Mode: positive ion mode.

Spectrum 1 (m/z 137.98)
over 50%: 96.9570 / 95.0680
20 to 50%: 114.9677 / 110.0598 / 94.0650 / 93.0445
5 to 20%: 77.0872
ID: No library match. No confident formula. RT 22.8 min.

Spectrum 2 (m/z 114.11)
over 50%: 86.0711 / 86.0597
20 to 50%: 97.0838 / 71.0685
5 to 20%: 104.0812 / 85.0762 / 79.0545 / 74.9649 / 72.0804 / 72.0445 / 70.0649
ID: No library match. No confident formula. RT 22.8 min.

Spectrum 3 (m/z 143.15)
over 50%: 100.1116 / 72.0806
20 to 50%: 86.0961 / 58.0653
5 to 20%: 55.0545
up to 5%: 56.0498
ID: The ion at 72.0806 would be the monomer if this is a proton-bound dimer. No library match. No confident formula. RT 22.8 min.

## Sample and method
Species: Homo sapiens
MS platform: Q Exactive
This injection: extract: chloroform/methanol/water (1:3:1); clinical group: resistant hypertension patients; material: urine; method: pHILIC, Q Exactive, positive mode MS/MS; smoking: Smoker
Project: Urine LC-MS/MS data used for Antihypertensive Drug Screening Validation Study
